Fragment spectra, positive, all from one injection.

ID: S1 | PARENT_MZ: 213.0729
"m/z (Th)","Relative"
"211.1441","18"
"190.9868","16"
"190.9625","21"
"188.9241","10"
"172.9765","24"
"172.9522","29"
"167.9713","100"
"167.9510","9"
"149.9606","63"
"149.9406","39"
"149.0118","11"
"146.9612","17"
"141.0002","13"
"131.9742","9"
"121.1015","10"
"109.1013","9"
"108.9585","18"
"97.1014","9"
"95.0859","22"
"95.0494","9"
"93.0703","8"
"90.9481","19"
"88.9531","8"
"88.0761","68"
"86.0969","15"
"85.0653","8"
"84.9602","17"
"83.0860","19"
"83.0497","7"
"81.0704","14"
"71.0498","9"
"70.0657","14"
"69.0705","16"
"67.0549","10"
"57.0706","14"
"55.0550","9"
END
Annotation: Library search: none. No confident formula. Fragments with one fitting formula: 85.0653 C5H9O+, 83.0860 C6H11+, 83.0497 C5H7O+, 81.0704 C6H9+, 71.0498 C4H7O+, 69.0705 C5H9+, 67.0549 C5H7+. Retention time: 2.2 min.

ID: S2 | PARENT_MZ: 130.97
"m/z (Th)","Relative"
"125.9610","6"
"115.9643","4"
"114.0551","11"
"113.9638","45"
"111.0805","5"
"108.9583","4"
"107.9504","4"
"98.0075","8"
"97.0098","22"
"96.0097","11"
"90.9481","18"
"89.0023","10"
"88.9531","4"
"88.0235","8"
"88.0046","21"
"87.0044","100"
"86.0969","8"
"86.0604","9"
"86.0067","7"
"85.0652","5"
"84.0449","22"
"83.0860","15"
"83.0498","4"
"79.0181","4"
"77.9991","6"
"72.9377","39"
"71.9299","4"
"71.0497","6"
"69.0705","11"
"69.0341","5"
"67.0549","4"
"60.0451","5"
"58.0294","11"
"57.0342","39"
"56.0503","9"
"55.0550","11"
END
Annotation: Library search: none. No confident formula. Retention time: 2.2 min.

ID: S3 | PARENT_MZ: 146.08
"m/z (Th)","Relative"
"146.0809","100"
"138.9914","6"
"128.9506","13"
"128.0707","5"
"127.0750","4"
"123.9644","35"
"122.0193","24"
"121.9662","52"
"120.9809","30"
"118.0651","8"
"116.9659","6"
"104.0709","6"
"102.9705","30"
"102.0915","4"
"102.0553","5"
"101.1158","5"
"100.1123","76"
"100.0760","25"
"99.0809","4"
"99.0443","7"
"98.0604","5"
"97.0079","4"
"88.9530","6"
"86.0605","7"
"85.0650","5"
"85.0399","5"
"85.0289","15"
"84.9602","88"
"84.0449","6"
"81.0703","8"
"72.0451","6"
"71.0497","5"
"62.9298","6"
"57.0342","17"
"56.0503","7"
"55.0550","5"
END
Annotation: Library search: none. No confident formula. Fragments with one fitting formula: 128.0707 C6H10NO2+, 104.0709 C4H10NO2+, 102.0553 C4H8NO2+, 100.0760 C5H10NO+, 99.0443 C5H7O2+, 98.0604 C5H8NO+, 86.0605 C4H8NO+, 85.0650 C5H9O+, 85.0399 C3H5N2O+, 85.0289 C4H5O2+, 84.0449 C4H6NO+, 81.0703 C6H9+, 72.0451 C3H6NO+, 71.0497 C4H7O+. Retention time: 2.2 min.

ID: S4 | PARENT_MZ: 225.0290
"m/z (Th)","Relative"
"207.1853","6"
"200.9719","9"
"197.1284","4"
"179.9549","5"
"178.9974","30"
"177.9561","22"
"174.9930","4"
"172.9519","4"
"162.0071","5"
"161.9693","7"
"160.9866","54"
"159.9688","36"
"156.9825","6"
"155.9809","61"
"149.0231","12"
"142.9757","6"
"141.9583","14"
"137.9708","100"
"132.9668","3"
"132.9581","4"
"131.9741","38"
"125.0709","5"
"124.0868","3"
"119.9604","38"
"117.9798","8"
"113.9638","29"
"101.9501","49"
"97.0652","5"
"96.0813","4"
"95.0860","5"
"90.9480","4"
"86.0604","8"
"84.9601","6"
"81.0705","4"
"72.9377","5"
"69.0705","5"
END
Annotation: Likely inorganic or metal-containing ion. This scan alone may not settle the call. Estimated probability 0.78. Retention time: 2.2 min.

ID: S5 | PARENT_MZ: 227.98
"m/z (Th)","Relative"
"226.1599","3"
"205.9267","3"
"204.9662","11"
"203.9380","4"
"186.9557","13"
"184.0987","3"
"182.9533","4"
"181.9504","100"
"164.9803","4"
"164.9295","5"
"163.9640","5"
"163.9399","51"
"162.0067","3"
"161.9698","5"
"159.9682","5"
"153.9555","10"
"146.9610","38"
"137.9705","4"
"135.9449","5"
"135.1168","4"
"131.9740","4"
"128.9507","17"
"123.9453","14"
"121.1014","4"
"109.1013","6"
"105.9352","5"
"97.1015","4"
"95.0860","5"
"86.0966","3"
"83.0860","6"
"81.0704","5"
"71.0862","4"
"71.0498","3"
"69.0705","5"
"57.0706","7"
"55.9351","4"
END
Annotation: Likely inorganic or metal-containing ion. Estimated probability 0.80. Retention time: 2.2 min.

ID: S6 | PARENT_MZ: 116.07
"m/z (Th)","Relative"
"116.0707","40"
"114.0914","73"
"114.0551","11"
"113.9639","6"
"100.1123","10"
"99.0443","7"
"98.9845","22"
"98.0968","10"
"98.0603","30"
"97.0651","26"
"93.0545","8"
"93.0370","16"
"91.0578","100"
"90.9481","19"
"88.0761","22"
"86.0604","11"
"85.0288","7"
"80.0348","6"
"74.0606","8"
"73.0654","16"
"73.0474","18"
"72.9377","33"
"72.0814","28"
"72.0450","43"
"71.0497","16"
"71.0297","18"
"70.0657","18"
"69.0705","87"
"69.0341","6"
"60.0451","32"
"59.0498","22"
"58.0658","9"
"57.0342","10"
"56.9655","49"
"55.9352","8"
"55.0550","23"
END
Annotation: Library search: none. No confident formula. Fragments with one fitting formula: 114.0551 C5H8NO2+, 99.0443 C5H7O2+, 98.0603 C5H8NO+, 88.0761 C4H10NO+, 86.0604 C4H8NO+, 85.0288 C4H5O2+, 74.0606 C3H8NO+, 73.0654 C4H9O+, 72.0814 C4H10N+, 72.0450 C3H6NO+, 71.0497 C4H7O+, 70.0657 C4H8N+, 69.0705 C5H9+, 69.0341 C4H5O+, 60.0451 C2H6NO+, 59.0498 C3H7O+. Possible markers: 70.0657 (proline immonium). Retention time: 2.2 min.

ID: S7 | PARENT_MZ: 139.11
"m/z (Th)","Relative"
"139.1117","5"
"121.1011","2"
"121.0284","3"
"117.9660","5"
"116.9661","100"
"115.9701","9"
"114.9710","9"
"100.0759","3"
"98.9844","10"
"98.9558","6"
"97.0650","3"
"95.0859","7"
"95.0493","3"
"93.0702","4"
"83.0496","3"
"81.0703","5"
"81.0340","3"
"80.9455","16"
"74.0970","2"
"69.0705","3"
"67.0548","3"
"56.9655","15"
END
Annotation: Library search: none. No confident formula. Fragments with one fitting formula: 95.0859 C7H11+, 81.0703 C6H9+. Retention time: 2.2 min.

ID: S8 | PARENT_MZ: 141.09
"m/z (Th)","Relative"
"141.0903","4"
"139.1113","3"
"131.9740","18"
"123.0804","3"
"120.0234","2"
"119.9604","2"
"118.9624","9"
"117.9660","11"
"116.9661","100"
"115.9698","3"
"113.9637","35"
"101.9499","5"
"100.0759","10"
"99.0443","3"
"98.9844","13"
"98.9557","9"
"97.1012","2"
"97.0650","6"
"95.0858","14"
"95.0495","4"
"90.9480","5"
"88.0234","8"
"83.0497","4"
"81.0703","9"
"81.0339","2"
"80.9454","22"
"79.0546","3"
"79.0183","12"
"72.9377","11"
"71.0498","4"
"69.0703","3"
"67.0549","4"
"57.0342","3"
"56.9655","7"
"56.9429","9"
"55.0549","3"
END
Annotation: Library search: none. No confident formula. Fragments with one fitting formula: 100.0759 C5H10NO+, 97.0650 C6H9O+, 95.0858 C7H11+, 81.0703 C6H9+. Retention time: 2.2 min.

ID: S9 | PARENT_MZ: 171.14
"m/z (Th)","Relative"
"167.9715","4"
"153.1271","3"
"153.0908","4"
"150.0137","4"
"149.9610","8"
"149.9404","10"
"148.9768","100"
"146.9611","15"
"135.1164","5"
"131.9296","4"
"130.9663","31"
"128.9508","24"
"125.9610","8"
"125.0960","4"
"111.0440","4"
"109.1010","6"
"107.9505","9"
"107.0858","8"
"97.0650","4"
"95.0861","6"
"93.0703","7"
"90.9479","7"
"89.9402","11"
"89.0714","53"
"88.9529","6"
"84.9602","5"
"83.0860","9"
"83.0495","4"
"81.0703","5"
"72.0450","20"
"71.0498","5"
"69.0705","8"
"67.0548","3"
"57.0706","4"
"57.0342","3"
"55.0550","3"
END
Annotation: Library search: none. No confident formula. Fragments with one fitting formula: 95.0861 C7H11+, 83.0860 C6H11+, 69.0705 C5H9+. Retention time: 2.2 min.

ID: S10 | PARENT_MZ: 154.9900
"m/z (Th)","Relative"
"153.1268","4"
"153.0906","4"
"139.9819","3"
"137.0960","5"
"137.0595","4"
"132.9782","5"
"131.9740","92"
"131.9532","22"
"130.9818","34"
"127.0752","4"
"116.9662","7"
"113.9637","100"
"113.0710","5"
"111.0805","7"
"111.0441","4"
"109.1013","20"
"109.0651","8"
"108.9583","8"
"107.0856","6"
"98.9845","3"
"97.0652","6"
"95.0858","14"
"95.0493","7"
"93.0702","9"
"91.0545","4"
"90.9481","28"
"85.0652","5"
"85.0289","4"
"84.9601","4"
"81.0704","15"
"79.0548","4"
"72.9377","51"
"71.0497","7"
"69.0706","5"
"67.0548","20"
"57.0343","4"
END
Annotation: Likely iron adduct ion: FeC4H7N2O+. Estimated probability 0.94. Retention time: 2.2 min.

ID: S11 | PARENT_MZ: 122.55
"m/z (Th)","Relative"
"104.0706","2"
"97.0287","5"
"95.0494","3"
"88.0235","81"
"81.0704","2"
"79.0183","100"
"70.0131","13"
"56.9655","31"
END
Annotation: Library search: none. No confident formula. Retention time: 2.3 min.

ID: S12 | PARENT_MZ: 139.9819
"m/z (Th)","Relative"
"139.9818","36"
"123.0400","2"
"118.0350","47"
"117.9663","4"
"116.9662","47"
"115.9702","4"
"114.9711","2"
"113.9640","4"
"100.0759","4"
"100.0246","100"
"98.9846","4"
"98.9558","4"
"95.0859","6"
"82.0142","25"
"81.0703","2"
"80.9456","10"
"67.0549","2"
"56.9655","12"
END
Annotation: Likely inorganic or metal-containing ion. This scan alone may not settle the call. Estimated probability 0.78. Retention time: 2.3 min.

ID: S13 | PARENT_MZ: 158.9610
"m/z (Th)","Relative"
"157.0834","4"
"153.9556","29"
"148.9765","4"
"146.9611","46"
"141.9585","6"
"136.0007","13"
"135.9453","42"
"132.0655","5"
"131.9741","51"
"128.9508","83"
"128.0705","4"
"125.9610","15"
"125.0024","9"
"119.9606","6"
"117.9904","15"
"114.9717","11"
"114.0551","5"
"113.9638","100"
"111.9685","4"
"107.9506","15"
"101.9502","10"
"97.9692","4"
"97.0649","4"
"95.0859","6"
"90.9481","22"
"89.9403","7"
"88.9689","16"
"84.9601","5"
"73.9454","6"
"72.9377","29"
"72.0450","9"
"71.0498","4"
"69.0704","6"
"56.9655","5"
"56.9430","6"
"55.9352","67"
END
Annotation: Likely inorganic or metal-containing ion. Estimated probability 0.80. Retention time: 2.3 min.

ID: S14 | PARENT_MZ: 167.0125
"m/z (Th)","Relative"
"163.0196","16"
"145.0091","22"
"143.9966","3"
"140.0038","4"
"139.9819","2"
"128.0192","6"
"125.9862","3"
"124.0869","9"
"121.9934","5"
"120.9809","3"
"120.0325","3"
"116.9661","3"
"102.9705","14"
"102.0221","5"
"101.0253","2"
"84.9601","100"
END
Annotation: Likely inorganic or metal-containing ion. This scan alone may not settle the call. Estimated probability 0.78. Retention time: 2.3 min.

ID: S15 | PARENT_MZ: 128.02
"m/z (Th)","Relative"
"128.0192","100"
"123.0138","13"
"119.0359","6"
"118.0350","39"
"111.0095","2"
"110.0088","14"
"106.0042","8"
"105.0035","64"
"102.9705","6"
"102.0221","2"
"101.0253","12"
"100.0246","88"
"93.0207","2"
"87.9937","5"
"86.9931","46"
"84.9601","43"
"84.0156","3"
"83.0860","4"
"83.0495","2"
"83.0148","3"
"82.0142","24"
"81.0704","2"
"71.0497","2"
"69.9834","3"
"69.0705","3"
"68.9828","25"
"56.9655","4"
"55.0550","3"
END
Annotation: Likely magnesium adduct ion: MgC3H6NO3+. Estimated probability 0.56. Retention time: 2.3 min.

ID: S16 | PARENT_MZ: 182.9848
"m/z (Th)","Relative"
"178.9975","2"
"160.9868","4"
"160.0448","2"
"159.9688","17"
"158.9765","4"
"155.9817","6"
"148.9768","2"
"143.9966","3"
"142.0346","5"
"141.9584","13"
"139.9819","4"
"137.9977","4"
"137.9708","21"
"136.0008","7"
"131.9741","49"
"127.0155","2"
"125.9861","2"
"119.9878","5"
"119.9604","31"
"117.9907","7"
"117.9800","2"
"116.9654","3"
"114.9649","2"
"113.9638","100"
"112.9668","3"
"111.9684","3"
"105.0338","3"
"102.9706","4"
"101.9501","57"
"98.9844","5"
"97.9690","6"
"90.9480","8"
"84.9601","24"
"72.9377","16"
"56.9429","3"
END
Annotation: Likely inorganic or metal-containing ion. Estimated probability 0.80. Retention time: 2.3 min.

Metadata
Organism: Nostoc punctiforme
MS platform: Q Exactive
Study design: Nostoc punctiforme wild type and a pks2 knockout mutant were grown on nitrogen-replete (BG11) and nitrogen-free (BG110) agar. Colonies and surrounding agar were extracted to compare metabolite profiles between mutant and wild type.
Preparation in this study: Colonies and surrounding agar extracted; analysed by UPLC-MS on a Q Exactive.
Extract: colony and surrounding agar
Strain: ATCC 29133 (PCC 73102)
Medium: BG11 agar (with nitrogen)
Genotype: pks2 knockout
Data set: Nostoc punctiforme ATCC 29133
